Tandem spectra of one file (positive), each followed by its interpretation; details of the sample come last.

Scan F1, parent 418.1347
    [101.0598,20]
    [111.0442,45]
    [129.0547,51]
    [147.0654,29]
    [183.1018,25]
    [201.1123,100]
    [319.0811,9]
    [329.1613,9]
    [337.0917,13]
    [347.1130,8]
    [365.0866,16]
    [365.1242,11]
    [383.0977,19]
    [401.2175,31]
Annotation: Precursor loses H2O + NH3 to 383.0977. Tentative composition C17H24NO11+. RT = 130 s

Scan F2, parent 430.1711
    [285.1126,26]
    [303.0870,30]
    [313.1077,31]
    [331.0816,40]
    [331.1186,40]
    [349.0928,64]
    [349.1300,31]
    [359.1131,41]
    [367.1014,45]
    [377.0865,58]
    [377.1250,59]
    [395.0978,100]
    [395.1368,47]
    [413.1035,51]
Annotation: Fragment formulas: 359.1131 C19H19O7+, 349.0928 C17H17O8+, 331.0816 C17H15O7+. C19H28NO10+; most likely C19H24O10 as [M+NH4]+. No structure assigned. RT = 131 s

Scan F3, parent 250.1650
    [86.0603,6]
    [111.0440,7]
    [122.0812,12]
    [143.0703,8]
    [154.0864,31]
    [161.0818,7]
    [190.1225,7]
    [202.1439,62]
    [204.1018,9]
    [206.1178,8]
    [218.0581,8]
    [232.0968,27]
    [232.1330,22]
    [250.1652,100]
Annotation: Ion formula C11H24NO5+; adduct and structure open. This scan alone may not settle the call. RT = 134 s

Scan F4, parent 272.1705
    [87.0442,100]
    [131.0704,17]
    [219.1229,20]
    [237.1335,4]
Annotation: Fragments: 219.1229 C10H19O5+, 131.0704 C6H11O3+, 87.0442 C4H7O2+. C10H26NO7+; most likely C10H22O7 as [M+NH4]+. No structure assigned. RT = 135 s

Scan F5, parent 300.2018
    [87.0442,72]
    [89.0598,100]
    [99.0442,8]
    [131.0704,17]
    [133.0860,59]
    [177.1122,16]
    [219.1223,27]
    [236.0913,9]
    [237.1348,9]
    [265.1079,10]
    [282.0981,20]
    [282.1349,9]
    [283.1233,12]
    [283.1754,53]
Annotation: Precursor loses NH3 to 283.1754. Fragment formulas: 283.1754 C12H27O7+, 219.1223 C10H19O5+, 133.0860 C6H13O3+, 131.0704 C6H11O3+, 89.0598 C4H9O2+, 87.0442 C4H7O2+. [M+NH4]+ of C12H26O7, probably Hexaethylene glycol, OCCOCCOCCOCCOCCOCCO. Class: Organooxygen compounds. RT = 135 s.
Candidates for C12H26O7 [M+NH4]+, with the chance of each: 77% Hexaethylene glycol, OCCOCCOCCOCCOCCOCCO; 23% not listed

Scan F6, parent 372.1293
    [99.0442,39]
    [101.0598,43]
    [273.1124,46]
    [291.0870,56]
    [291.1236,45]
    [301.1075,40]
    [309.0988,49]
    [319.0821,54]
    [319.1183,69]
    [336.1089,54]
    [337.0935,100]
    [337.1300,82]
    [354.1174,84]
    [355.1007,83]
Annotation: Precursor loses 2 H2O to 336.1089. Main product ions: 336.1089 C16H18NO7+, 319.0821 C16H15O7+, 291.0870 C15H15O6+. Ion formula C16H22NO9+; adduct and structure open. RT = 137 s

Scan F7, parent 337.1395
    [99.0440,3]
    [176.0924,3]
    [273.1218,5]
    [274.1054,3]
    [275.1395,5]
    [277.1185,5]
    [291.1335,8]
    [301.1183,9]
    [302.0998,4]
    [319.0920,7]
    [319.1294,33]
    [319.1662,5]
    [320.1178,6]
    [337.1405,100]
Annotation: Precursor loses H2O to 319.1294, 2 H2O to 301.1183, CH2O2 to 291.1335, C2H4O2 to 277.1185. Assigned ions: 319.1294 C16H19N2O5+, 301.1183 C16H17N2O4+, 291.1335 C15H19N2O4+. C16H21N2O6+; most likely C16H20N2O6 as [M+H]+. No structure assigned. RT = 138 s

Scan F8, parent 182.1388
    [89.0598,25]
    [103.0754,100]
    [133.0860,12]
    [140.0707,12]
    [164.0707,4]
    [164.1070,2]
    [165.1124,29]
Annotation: Precursor loses NH3 to 165.1124. Peaks explained: 165.1124 C7H17O4+, 103.0754 C5H11O2+, 89.0598 C4H9O2+. [M+NH4]+ of C7H16O4, probably Triethylene glycol monomethyl ether, COCCOCCOCCO. Class: Organooxygen compounds. RT = 142 s.
Candidates for C7H16O4 [M+NH4]+, with the chance of each: 80% Triethylene glycol monomethyl ether, COCCOCCOCCO; 20% not listed

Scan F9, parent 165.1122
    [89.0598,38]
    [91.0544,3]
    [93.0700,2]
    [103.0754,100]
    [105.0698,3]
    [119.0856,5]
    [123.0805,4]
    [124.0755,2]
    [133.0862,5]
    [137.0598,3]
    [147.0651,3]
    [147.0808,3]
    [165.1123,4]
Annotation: Fragments: 133.0862 C6H13O3+, 103.0754 C5H11O2+, 89.0598 C4H9O2+. [M+H]+ of C7H16O4; a weak lead is Triethylene glycol monomethyl ether, COCCOCCOCCO or something close to it. RT = 145 s.
Candidates for C7H16O4 [M+H]+, with the chance of each: 10% Triethylene glycol monomethyl ether, COCCOCCOCCO; 90% not listed

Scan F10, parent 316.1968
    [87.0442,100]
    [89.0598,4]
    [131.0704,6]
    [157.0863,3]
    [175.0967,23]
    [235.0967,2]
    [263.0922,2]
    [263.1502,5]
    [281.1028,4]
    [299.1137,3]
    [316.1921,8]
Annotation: Assigned ions: 131.0704 C6H11O3+, 87.0442 C4H7O2+. Tentative composition C12H30NO8+. RT = 152 s

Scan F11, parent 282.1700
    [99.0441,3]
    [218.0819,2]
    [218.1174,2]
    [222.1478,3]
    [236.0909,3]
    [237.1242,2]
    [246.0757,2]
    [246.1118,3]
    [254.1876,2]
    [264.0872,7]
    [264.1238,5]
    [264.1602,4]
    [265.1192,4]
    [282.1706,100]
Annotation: Precursor loses H2O to 264.1602, C2H4O2 to 222.1478. Main product ions: 264.1602 C15H22NO3+, 218.1174 C13H16NO2+, 99.0441 C5H7O2+. C15H24NO4+; most likely C15H23NO4 as [M+H]+. No structure assigned. RT = 154 s

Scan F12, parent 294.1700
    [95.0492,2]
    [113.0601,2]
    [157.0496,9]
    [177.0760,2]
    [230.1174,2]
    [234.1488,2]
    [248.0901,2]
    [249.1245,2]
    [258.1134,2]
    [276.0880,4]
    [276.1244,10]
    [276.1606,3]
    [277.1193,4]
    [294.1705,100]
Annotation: Precursor loses H2O to 276.1606, C2H4O2 to 234.1488. Peaks explained: 276.1606 C16H22NO3+, 234.1488 C14H20NO2+, 230.1174 C14H16NO2+, 157.0496 C7H9O4+, 113.0601 C6H9O2+, 95.0492 C6H7O+. Tentative composition C16H24NO4+. RT = 154 s

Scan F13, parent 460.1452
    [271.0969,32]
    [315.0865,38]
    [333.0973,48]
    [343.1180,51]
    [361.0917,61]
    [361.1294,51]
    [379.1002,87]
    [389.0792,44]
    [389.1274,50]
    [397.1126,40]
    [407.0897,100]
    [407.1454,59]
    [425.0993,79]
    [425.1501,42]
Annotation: Unassigned. RT = 154 s

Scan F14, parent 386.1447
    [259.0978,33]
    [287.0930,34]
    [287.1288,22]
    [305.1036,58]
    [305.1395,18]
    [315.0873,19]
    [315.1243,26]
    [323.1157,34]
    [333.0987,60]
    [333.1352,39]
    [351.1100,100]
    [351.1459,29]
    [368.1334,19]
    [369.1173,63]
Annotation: Precursor loses NH3 to 369.1173, H2O to 368.1334. Fragment formulas: 369.1173 C17H21O9+, 368.1334 C17H22NO8+, 315.0873 C17H15O6+. C17H24NO9+; most likely C17H20O9 as [M+NH4]+. No structure assigned. RT = 155 s

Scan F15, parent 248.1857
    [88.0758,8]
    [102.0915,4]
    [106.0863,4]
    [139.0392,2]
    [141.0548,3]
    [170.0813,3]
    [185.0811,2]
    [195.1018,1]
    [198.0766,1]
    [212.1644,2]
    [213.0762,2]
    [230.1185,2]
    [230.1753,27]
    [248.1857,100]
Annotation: Precursor loses H2O to 230.1753. Main product ions: 230.1753 C12H24NO3+, 106.0863 C4H12NO2+, 88.0758 C4H10NO+. C12H26NO4+; most likely C12H25NO4 as [M+H]+. No structure assigned. RT = 156 s.
Candidates for C12H25NO4 [M+H]+, with the chance of each: 17% 8-[bis(2-hydroxyethyl)amino]octanoic acid, O=C(O)CCCCCCCN(CCO)CCO (in silico); 83% not listed

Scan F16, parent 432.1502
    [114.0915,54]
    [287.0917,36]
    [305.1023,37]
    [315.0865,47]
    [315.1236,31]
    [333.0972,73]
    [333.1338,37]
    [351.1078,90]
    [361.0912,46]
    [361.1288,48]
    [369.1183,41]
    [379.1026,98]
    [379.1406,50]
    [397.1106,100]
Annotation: Fragments: 379.1026 C18H19O9+, 351.1078 C17H19O8+, 333.0972 C17H17O7+. Ion formula C18H26NO11+; adduct and structure open. RT = 161 s

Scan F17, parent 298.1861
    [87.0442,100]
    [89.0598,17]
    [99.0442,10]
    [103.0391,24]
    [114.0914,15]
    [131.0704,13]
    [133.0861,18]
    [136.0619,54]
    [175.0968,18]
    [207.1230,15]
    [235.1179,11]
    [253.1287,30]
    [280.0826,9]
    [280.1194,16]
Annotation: Precursor loses C2H7N to 253.1287, C3H9NO2 to 207.1230. Assigned ions: 253.1287 C10H21O7+, 87.0442 C4H7O2+. Tentative composition C12H28NO7+. RT = 161 s

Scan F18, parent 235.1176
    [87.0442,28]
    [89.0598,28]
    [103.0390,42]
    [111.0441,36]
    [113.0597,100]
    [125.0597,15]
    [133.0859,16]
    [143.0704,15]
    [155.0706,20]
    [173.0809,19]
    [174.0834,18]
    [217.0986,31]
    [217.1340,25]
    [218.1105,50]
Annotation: Precursor loses C6H10O4 to 89.0598. Assigned ions: 155.0706 C8H11O3+, 113.0597 C6H9O2+, 111.0441 C6H7O2+, 103.0390 C4H7O3+, 89.0598 C4H9O2+, 87.0442 C4H7O2+. C10H19O6+; most likely C10H18O6 as [M+H]+. No structure assigned. RT = 163 s

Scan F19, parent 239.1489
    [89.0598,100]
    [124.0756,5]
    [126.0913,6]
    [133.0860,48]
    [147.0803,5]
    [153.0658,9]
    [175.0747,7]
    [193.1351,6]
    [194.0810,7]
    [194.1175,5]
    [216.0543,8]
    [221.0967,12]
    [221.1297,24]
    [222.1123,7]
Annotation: Fragments with one fitting formula: 153.0658 C7H9N2O2+, 133.0860 C6H13O3+, 126.0913 C7H12NO+, 124.0756 C7H10NO+, 89.0598 C4H9O2+. Ranked ion formulas (unconfirmed): C10H23O6+, score 0.19. RT = 164 s

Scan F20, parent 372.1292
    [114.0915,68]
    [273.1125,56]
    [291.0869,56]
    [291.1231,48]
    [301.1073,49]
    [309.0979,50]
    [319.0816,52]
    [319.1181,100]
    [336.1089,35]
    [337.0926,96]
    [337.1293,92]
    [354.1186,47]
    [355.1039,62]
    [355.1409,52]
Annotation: Precursor loses NH3 to 355.1039, H2O to 354.1186, H2O + NH3 to 337.0926, 2 H2O to 336.1089. Main product ions: 337.0926 C16H17O8+, 319.0816 C16H15O7+, 291.0869 C15H15O6+. Ion formula C16H22NO9+; adduct and structure open. RT = 165 s

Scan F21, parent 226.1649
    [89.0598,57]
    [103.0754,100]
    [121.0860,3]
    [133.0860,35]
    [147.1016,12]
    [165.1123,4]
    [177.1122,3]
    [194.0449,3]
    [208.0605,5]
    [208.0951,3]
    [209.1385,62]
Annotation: Precursor loses NH3 to 209.1385. Peaks explained: 209.1385 C9H21O5+, 103.0754 C5H11O2+, 89.0598 C4H9O2+. [M+NH4]+ of C9H20O5, probably COCCOCCOCCOCCO. RT = 165 s.
Candidates for C9H20O5 [M+NH4]+, with the chance of each: 71% COCCOCCOCCOCCO; 29% not listed

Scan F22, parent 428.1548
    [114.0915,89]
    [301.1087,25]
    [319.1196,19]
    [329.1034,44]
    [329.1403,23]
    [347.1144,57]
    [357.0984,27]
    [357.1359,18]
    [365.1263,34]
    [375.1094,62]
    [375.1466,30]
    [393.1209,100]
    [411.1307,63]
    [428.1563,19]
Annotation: Ion formula C19H26NO10+; adduct and structure open. RT = 166 s

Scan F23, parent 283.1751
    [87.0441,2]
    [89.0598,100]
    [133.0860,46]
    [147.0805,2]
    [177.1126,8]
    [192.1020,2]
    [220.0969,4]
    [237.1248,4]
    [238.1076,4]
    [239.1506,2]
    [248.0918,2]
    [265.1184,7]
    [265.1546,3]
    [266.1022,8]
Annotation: Peaks explained: 177.1126 C8H17O4+, 133.0860 C6H13O3+, 89.0598 C4H9O2+. [M+H]+ of C12H26O7, probably Hexaethylene glycol, OCCOCCOCCOCCOCCOCCO. Class: Organooxygen compounds. RT = 170 s.
Candidates for C12H26O7 [M+H]+, with the chance of each: 83% Hexaethylene glycol, OCCOCCOCCOCCOCCOCCO; 17% not listed

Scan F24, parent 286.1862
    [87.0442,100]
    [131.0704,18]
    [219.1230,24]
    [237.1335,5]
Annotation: C11H28NO7+; most likely C11H24O7 as [M+NH4]+. No structure assigned. RT = 172 s.
Candidates for C11H24O7 [M+NH4]+, with the chance of each: 15% COC(O)COCCOCCOCCOCCO; 85% not listed

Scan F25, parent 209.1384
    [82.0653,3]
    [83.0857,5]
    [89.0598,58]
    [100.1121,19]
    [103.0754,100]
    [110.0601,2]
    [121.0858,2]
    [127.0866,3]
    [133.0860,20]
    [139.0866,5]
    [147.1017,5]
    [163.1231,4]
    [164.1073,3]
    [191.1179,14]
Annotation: Fragment formulas: 147.1017 C7H15O3+, 133.0860 C6H13O3+, 103.0754 C5H11O2+, 89.0598 C4H9O2+. [M+H]+ of C9H20O5, probably COCCOCCOCCOCCO. Class: Organooxygen compounds. RT = 174 s.
Candidates for C9H20O5 [M+H]+, with the chance of each: 81% COCCOCCOCCOCCO; 19% not listed

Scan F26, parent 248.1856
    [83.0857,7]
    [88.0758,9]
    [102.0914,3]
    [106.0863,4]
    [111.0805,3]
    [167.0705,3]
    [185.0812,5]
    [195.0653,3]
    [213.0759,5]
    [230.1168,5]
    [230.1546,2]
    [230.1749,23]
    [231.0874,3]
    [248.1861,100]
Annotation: Precursor loses H2O to 230.1749. Main product ions: 230.1749 C12H24NO3+, 88.0758 C4H10NO+, 83.0857 C6H11+. C12H26NO4+; most likely C12H25NO4 as [M+H]+. No structure assigned. RT = 178 s.
Candidates for C12H25NO4 [M+H]+, with the chance of each: 17% 8-[bis(2-hydroxyethyl)amino]octanoic acid, O=C(O)CCCCCCCN(CCO)CCO (in silico); 83% not listed

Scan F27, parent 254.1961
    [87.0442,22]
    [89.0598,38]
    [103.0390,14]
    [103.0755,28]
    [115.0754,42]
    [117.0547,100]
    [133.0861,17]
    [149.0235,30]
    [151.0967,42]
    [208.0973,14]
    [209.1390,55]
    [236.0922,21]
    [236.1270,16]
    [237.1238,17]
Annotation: Precursor loses C2H7N to 209.1390. Main product ions: 209.1390 C9H21O5+, 151.0967 C6H15O4+, 117.0547 C5H9O3+, 115.0754 C6H11O2+. C11H28NO5+; most likely C11H24O5 as [M+NH4]+. No structure assigned. RT = 178 s

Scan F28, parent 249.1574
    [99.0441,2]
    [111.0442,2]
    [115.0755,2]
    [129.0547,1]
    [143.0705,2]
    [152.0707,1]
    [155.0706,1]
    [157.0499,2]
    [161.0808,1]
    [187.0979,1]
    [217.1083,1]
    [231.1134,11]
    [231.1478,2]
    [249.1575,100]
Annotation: Precursor loses H2O to 231.1478. Tentative composition C12H22N2NaO2+. This ion alone may not settle the call. RT = 181 s

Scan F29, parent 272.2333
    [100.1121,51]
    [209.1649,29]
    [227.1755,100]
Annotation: Precursor loses C2H7N to 227.1755. Tentative composition C14H30N3O2+. This scan alone may not settle the call. RT = 182 s

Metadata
Source given for the study: environmental samples
MS platform: Q Exactive
Study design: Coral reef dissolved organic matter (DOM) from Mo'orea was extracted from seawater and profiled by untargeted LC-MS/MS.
Setting: coral reef, Mo'orea
Material: seawater DOM (PPL extract)
Method: Q Exactive LC-MS/MS, PPL extract
Data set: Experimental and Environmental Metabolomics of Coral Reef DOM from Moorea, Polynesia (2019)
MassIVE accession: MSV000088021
